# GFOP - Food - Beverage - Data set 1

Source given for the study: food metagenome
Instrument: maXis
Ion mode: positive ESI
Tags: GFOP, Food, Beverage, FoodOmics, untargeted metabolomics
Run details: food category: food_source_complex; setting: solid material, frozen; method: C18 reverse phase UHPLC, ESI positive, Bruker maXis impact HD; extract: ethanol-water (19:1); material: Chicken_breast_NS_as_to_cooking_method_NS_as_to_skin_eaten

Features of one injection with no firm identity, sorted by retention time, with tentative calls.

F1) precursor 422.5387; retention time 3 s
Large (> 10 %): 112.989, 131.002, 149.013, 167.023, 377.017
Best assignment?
Likely inorganic or metal-containing ion. This scan alone may not settle the call. (p = 0.78)

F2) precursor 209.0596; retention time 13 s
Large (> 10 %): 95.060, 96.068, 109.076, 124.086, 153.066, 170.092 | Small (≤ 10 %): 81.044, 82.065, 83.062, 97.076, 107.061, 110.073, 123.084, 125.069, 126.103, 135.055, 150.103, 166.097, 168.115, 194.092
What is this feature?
Small ions: 95.060 C5H7N2+.

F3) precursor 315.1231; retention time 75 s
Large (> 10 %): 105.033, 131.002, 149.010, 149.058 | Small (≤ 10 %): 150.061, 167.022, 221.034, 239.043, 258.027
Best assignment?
[M+H]+ of C18H18O5; probably Diethylene glycol dibenzoate, O=C(OCCOCCOC(=O)c1ccccc1)c1ccccc1 or a near isomer. This scan alone may not settle the call. (p = 0.71).
Annotated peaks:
- 105.033 C7H5O+
- 149.058 C9H9O2+
Structure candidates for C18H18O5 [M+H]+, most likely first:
- Diethylene glycol dibenzoate, O=C(OCCOCCOC(=O)c1ccccc1)c1ccccc1: 30%
- none of these: 70%

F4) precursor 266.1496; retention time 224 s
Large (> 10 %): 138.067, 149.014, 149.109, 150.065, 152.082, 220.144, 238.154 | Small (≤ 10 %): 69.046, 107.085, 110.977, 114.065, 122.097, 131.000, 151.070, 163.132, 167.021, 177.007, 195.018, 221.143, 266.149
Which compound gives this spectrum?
Mass differences fit CO to 238.154, CH2O2 to 220.144. Small ions: 163.132 C8H19O3+, 122.097 C8H12N+, 107.085 C8H11+.

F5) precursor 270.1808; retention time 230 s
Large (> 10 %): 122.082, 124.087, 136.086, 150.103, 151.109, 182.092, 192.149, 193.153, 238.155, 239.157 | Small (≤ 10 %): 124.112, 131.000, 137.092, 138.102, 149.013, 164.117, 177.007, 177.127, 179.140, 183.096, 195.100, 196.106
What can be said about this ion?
Ion C13H24N3O3+, likely [M+H]+ of C13H23N3O3; structure open. (p = 0.82).
Annotated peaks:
- 122.082 C4H12NO3+
- 124.087 C6H10N3+
- 136.086 C7H10N3+
- 138.102 C7H12N3+
- 150.103 C10H14O+•
- 151.109 C8H13N3+•
- 182.092 C8H12N3O2+ (loss of C5H12O)
- 192.149 C11H18N3+ (loss of C2H6O3)
- 238.155 C12H20N3O2+ (loss of CH4O)

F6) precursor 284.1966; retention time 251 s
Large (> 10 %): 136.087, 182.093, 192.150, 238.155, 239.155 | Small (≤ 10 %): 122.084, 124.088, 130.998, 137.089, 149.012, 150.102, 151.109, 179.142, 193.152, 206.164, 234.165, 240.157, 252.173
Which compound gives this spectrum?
Ion C14H26N3O3+, likely [M+H]+ of C14H25N3O3; structure open. This scan alone may not settle the call. (p = 0.87).
Annotated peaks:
- 136.087 C7H10N3+
- 150.102 C8H12N3+
- 192.150 C11H18N3+ (loss of C3H8O3)
- 206.164 C12H20N3+ (loss of C2H6O3)
- 238.155 C12H20N3O2+ (loss of C2H6O)

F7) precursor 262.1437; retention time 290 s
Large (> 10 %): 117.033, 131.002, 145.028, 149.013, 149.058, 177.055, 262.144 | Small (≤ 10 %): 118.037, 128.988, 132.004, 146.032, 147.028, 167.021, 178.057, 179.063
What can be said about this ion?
Formula candidates: C15H20NO3+ 0.81. Under C15H20NO3+: main product ions: 177.055 C10H9O3+, 145.028 C9H5O2+, 117.033 C8H5O+.

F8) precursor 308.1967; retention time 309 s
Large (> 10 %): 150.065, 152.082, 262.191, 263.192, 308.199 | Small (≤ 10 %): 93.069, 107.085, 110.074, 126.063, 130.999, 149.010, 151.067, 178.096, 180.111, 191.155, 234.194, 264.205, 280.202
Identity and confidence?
Ion C16H26N3O3+, likely [M+H]+ of C16H25N3O3; structure open. (p = 0.84).
Annotated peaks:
- 107.085 C8H11+
- 150.065 C7H8N3O+
- 152.082 C7H10N3O+
- 262.191 C15H24N3O+ (loss of CH2O2)
- 264.205 C15H26N3O+ (loss of CO2)
- 280.202 C15H26N3O2+ (loss of CO)
- 308.199 precursor

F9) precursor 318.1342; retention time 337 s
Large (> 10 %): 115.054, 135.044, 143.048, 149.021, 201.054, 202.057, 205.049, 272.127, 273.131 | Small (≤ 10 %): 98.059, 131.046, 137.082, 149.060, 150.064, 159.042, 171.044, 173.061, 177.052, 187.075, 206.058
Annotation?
Likely CC(C)C(NC(=O)C=CC=Cc1ccc2c(c1)OCO2)C(=O)O (C17H19NO5, [M+H]+). (p = 0.73).
Annotated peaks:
- 98.059 C5H8NO+
- 115.054 C9H7+
- 135.044 C8H7O2+
- 149.060 C9H9O2+ (piece *C=Cc1ccc2c(c1)OCO2)
- 171.044 C11H7O2+
- 187.075 C12H11O2+
- 201.054 C12H9O3+ (piece *C(=O)C=CC=Cc1ccc2c(c1)OCO2)
- 205.049 C11H9O4+
- 272.127 C16H18NO3+ (loss of CH2O2)
Structure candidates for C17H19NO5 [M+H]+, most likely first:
- CC(C)C(NC(=O)C=CC=Cc1ccc2c(c1)OCO2)C(=O)O: 73%
- none of these: 27%

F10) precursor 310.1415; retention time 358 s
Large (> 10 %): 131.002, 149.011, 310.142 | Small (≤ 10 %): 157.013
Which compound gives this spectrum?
Tentative composition C17H21NNaO3+. This ion alone may not settle the call. (p = 0.88).
Annotated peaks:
- 157.013 C7H4NNaO2+•
- 310.142 precursor

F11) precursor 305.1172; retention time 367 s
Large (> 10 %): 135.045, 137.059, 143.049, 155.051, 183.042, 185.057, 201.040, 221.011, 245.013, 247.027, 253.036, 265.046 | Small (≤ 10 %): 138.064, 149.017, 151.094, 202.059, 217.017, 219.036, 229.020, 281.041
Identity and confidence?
Tentative composition C20H17O3+. This ion alone may not settle the call. Some main peaks are unassigned, so the spectrum may be mixed.

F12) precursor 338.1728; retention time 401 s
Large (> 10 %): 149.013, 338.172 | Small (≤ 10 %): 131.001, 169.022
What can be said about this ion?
Composition C19H25NNaO3+; not identified further. This ion alone may not settle the call.

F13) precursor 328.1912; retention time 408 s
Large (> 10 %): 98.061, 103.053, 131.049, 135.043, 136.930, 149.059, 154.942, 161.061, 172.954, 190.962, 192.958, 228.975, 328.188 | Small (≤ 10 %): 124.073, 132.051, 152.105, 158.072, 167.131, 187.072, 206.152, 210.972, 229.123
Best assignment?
Composition C20H26NO3+; not identified further. Some main peaks are unassigned, so the spectrum may be mixed.

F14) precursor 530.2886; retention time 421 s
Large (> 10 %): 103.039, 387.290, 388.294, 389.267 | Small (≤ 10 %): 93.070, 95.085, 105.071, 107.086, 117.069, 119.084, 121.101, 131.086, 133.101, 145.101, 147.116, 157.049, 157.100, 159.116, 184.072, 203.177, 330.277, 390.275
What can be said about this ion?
Tentative composition C26H45NO8P+. Class: Glycerophospholipids. (p = 0.87).
Annotated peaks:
- 93.070 C7H9+
- 103.039 C4H7O3+
- 107.086 C8H11+
- 117.069 C9H9+
- 121.101 C9H13+
- 133.101 C10H13+
- 147.116 C11H15+
- 157.049 C7H9O4+
- 159.116 C12H15+
- 184.072 C5H15NO4P+
- 330.277 C22H36NO+
- 387.290 C25H39O3+
- 389.267 C24H37O4+

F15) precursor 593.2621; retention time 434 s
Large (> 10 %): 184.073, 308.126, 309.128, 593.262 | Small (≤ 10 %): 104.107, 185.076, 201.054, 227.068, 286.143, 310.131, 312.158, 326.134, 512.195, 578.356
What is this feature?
Tentative composition C34H38N2NaO6+. Class: Benzodioxoles. (p = 0.88).
Annotated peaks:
- 104.107 C5H14NO+
- 184.073 C10H11NNaO+
- 201.054 C12H9O3+
- 227.068 C12H12NaO3+
- 286.143 C17H20NO3+
- 308.126 C17H19NNaO3+
- 326.134 C17H21NNaO4+
- 593.262 precursor

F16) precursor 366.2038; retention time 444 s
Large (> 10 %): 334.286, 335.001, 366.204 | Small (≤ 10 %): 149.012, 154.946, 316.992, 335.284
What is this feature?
Composition C21H29NNaO3+; not identified further. This ion alone may not settle the call.

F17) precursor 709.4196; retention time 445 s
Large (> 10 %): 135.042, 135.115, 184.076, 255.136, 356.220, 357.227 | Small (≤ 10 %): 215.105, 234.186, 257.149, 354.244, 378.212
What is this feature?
Tentative composition C42H58N2NaO6+. This ion alone may not settle the call. (p = 0.81).
Annotated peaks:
- 135.042 C6H8NaO2+
- 215.105 C14H15O2+
- 234.186 C15H24NO+
- 255.136 C17H19O2+
- 257.149 C12H21N2O4+
- 357.227 C19H33O6+

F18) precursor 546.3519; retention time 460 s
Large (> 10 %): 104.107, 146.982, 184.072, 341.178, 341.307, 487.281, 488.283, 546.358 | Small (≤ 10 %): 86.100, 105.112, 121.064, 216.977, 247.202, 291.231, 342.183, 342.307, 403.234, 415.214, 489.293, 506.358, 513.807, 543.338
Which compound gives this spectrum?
Composition C26H54NNaO7P+; not identified further. This scan alone may not settle the call.

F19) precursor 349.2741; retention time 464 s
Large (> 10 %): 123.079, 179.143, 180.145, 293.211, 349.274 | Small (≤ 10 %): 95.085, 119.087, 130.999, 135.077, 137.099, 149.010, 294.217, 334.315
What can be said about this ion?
Ion C22H37O3+, likely [M+H]+ of C22H36O3; structure open. This scan alone may not settle the call. (p = 0.78).
Annotated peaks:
- 95.085 C7H11+
- 179.143 C12H19O+
- 293.211 C18H29O3+ (loss of C4H8)
- 349.274 precursor
Structure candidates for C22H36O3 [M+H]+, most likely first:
- CCCC=Cc1oc(CCCCCCCCCCC(=O)O)c(C)c1C: 30%
- none of these: 70%

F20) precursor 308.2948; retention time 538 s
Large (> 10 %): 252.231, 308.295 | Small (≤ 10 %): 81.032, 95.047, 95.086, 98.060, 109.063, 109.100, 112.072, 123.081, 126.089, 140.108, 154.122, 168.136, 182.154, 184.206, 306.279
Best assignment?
Tentatively the lipid FA 16:2 amide of isobutylamine (C20H37NO, [M+H]+). (p = 0.63).
Annotated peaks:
- 95.086 C7H11+
- 98.060 C5H8NO+
- 123.081 C8H11O+
- 154.122 C9H16NO+
- 182.154 C11H20NO+
- 184.206 C12H26N+
- 252.231 C16H30NO+ (loss of C4H8)
- 308.295 precursor

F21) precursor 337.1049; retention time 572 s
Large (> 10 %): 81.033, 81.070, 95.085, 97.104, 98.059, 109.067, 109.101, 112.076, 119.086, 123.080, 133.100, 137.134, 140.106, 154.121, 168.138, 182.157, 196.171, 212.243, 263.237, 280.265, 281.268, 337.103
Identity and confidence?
Tentative composition C18H18NaO5+. This spectrum alone may not be enough to confirm it.

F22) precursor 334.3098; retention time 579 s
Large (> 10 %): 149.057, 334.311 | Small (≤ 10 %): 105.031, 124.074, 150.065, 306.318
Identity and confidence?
Tentative composition C22H40NO+. This scan alone may not settle the call.
